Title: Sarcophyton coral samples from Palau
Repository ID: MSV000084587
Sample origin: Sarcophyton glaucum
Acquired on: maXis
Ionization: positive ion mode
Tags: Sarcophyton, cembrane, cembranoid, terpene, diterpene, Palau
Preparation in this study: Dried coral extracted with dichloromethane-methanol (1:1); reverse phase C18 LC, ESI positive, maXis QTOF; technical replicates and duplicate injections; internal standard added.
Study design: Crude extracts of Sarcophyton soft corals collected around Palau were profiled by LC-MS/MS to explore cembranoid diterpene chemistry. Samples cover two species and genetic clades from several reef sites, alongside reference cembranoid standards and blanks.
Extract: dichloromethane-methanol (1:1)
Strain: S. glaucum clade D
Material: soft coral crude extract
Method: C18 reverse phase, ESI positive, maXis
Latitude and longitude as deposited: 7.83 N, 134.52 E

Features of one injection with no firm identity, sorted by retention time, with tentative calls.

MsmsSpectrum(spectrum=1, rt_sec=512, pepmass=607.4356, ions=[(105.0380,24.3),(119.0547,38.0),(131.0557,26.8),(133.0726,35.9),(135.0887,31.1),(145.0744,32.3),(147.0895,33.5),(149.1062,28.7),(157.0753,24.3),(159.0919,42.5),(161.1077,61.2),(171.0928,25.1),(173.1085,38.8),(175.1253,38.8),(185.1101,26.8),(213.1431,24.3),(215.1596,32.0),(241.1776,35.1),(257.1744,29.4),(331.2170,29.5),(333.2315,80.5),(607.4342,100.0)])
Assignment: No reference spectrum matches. Formula: undetermined. Small ions: 161.1077 C10H13N2+.

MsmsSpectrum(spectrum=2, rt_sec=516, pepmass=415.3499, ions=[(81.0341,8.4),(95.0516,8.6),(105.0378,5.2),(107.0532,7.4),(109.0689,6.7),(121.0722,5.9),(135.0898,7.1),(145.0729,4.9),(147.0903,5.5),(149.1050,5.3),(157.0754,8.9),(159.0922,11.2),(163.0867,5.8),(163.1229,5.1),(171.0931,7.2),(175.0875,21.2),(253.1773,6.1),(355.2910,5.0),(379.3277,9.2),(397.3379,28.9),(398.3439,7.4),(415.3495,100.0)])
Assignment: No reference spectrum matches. Formula: undetermined. Mass differences fit H2O to 397.3379, 2 H2O to 379.3277. Small ions: 163.1229 C10H15N2+.

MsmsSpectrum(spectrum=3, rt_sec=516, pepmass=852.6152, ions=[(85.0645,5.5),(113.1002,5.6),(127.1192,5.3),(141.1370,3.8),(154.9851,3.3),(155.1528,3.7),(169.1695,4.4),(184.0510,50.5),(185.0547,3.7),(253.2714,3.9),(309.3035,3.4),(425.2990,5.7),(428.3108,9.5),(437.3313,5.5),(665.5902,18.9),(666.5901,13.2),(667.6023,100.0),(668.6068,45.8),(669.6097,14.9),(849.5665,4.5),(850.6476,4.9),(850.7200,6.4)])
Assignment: Tentative composition C48H87NO9P+. Confidence 0.52.
Peaks: 85.0645 C5H9O+ | 184.0510 C12H8O2+• | 667.6023 C45H79O3+ loss of C3H8NO6P

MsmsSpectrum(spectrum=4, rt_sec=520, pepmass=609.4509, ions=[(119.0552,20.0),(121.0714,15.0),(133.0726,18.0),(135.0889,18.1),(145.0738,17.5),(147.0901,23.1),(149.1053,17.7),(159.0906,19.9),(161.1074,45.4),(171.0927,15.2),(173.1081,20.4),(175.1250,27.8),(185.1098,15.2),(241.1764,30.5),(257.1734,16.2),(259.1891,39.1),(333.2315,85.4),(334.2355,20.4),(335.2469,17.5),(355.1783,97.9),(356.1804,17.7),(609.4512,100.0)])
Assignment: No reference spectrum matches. Formula: undetermined. Small ions: 161.1074 C10H13N2+.

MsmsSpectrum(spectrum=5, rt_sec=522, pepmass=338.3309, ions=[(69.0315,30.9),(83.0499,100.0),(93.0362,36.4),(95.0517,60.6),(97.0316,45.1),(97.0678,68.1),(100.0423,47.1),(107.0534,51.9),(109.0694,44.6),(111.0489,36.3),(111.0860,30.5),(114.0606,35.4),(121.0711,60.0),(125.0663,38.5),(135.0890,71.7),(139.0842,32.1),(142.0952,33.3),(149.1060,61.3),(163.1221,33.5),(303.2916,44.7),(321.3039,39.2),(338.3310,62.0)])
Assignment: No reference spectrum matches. Formula: undetermined. Mass differences fit NH3 to 321.3039.

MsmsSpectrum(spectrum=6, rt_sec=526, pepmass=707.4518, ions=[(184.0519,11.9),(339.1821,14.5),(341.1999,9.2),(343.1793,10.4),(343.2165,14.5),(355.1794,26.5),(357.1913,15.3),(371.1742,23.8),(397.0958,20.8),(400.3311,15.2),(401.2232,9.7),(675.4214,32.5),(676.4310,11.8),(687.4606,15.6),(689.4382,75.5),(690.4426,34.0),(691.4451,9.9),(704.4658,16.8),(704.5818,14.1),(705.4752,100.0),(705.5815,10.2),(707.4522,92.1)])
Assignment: Tentative composition C41H64NaO8+. A better scan would help confirm this.

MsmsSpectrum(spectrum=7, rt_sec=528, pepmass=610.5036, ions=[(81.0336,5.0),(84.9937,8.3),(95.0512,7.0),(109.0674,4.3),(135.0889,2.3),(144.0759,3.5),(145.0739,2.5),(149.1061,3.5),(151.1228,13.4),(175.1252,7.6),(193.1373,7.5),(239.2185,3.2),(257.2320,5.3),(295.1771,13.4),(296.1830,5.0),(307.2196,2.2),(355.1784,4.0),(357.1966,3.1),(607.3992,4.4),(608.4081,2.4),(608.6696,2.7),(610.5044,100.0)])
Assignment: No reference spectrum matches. Formula: undetermined. Small ions: 151.1228 C9H15N2+, 81.0336 C5H5O+.

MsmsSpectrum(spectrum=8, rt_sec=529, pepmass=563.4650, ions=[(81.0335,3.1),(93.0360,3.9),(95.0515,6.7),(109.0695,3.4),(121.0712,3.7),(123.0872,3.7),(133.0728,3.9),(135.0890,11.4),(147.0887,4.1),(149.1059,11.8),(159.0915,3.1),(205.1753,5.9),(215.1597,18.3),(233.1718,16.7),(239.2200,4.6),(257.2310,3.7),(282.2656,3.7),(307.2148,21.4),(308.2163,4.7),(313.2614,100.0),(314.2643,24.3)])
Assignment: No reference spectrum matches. Ranked ion formulas (unconfirmed): C30H63N2O7+ (score 0.45, explains 42%).

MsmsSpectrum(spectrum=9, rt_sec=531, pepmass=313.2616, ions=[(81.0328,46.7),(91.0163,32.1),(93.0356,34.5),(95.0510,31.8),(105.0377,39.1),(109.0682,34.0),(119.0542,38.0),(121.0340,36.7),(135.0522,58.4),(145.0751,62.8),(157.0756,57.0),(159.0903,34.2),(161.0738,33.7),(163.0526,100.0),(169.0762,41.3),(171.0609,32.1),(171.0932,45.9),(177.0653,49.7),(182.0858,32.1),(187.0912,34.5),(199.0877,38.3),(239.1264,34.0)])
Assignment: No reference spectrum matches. Formula: undetermined. Small ions: 157.0756 C10H9N2+.

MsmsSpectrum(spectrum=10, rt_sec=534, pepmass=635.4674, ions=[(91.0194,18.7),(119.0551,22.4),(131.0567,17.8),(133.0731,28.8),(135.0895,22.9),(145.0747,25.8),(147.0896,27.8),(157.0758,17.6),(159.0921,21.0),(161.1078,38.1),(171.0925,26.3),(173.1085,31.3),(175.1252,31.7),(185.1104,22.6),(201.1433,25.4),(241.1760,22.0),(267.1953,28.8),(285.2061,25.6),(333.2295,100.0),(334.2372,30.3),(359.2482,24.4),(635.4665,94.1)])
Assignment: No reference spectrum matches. Formula: undetermined. Small ions: 161.1078 C10H13N2+, 157.0758 C10H9N2+.

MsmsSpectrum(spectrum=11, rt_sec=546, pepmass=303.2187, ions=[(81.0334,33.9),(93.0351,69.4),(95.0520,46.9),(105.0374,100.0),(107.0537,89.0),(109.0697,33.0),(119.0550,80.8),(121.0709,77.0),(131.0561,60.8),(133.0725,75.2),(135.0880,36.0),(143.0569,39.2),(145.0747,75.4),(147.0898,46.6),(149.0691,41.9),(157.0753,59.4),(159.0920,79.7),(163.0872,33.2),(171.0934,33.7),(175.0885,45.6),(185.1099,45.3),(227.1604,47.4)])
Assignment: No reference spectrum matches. Formula: undetermined. Small ions: 81.0334 C5H5O+.

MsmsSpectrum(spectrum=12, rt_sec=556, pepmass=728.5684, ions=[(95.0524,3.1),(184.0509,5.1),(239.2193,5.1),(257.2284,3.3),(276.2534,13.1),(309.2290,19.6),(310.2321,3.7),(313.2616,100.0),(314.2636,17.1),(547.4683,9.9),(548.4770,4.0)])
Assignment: Tentatively the lipid HexCer 35:2;O3 (C41H77NO9, [M+H]+). Confidence 0.54.
Peaks: 276.2534 C15H34NO3+ | 309.2290 C18H31NO3+•

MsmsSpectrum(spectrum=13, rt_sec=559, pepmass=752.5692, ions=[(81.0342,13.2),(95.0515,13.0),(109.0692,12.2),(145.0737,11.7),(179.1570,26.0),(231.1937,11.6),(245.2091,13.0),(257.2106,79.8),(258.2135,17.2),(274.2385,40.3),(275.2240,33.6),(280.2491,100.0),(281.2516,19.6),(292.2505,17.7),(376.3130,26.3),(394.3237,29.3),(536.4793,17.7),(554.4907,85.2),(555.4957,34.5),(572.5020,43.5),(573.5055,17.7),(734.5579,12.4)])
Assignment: Tentative composition C43H78NO9+. Another ion of the same compound would help confirm this. Confidence 0.62.
Peaks: 81.0342 C5H5O+ | 257.2106 C15H29O3+ | 274.2385 C15H32NO3+ | 275.2240 C18H29NO+• | 376.3130 C28H40+• | 394.3237 C28H42O+• | 572.5020 C37H66NO3+ loss of C6H12O6 | 734.5579 C43H76NO8+ loss of H2O

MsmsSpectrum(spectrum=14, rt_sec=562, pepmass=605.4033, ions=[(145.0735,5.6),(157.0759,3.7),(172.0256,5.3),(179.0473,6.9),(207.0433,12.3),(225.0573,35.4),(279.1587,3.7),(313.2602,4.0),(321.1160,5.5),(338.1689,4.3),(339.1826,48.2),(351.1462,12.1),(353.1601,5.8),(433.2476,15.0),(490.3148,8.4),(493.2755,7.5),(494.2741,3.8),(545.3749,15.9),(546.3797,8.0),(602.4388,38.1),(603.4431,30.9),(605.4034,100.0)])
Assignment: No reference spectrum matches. Formula: undetermined. Small ions: 157.0759 C10H9N2+.

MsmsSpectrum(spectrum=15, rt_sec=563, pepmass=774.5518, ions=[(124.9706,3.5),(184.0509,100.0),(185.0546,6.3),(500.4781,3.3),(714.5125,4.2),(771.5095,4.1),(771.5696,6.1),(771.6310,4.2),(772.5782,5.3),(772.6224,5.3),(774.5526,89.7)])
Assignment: Likely the lipid HexCer 37:4;O3 (C43H77NO9, [M+Na]+). A better scan would help confirm this. Confidence 0.79.
Peaks: 184.0509 C12H8O2+• | 774.5526 C43H77NNaO9+ (precursor)

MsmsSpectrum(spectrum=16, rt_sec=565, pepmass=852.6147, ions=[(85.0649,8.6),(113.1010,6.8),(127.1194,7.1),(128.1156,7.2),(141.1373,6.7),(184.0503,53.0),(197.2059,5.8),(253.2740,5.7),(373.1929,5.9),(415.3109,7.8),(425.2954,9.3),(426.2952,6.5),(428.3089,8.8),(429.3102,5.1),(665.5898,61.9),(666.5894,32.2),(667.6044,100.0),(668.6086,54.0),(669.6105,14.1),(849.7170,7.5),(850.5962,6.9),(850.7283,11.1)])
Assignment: Tentative composition C48H87NO9P+. Confidence 0.52.
Peaks: 85.0649 C5H9O+ | 373.1929 C22H30O3P+ | 667.6044 C45H79O3+ loss of C3H8NO6P | 668.6086 C41H83NO3P+ loss of C7H4O6

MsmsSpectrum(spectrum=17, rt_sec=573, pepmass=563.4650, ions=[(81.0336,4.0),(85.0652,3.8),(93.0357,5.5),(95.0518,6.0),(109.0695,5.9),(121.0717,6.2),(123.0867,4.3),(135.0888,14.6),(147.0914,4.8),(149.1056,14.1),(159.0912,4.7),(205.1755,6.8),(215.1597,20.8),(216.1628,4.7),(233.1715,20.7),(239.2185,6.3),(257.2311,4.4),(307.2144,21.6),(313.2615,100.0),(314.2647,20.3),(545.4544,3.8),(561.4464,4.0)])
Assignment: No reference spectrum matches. Ranked ion formulas (unconfirmed): C30H63N2O7+ (score 0.48, explains 44%).

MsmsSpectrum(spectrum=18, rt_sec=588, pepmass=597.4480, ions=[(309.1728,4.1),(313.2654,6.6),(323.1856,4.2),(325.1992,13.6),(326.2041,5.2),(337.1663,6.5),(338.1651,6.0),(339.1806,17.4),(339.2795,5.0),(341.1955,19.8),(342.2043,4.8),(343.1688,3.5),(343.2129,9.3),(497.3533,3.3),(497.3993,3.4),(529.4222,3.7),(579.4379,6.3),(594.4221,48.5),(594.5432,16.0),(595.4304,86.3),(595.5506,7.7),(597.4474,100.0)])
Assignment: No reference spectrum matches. Ranked ion formulas (unconfirmed): C33H61N2O7+ (score 0.83, explains 58%). Top candidate: [M+H]+ of C33H60N2O7. Assuming C33H61N2O7+: fragments: 579.4379 C33H59N2O6+, 529.4222 C29H57N2O6+, 341.1955 C18H29O6+, 339.1806 C18H27O6+, 323.1856 C18H27O5+.

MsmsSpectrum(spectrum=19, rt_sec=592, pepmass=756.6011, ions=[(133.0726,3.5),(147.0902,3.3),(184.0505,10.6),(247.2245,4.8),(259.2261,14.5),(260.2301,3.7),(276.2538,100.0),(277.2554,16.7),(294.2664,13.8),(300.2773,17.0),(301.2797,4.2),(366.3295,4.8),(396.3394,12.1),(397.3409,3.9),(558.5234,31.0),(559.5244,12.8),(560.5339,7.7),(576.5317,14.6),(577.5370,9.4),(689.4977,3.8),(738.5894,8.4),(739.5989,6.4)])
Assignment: Tentative composition C43H82NO9+. A better scan would help confirm this. Confidence 0.73.
Peaks: 259.2261 C15H31O3+ | 276.2538 C15H34NO3+ | 396.3394 C28H44O+• | 558.5234 C37H68NO2+ loss of C6H14O7 | 738.5894 C43H80NO8+ loss of H2O

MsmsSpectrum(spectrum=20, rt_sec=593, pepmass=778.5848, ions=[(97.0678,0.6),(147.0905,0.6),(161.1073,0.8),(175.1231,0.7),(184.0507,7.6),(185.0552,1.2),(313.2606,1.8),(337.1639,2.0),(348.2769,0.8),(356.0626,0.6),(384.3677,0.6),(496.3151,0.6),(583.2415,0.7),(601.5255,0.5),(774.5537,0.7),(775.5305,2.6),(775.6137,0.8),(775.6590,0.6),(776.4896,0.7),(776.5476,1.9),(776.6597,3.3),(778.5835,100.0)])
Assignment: Tentative composition C43H81NNaO9+. Another ion of the same compound would help confirm this.

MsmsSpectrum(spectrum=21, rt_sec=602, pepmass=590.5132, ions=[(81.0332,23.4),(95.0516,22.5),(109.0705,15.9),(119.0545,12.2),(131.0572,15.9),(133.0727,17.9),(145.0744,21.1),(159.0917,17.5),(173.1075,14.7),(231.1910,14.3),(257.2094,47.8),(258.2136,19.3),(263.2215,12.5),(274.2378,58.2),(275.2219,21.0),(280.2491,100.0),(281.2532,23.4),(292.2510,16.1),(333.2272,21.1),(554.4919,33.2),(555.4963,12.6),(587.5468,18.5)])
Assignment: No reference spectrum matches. Formula: undetermined. Mass differences fit 2 H2O to 554.4919. Small ions: 173.1075 C11H13N2+, 81.0332 C5H5O+.

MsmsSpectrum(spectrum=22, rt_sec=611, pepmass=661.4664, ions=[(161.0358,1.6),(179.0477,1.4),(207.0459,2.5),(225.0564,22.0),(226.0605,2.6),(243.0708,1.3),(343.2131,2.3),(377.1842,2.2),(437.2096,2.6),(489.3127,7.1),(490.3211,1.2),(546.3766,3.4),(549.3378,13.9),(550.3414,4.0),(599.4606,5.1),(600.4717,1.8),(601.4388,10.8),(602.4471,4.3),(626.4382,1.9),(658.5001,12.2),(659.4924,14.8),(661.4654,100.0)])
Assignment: Tentative composition C37H66NaO8+.
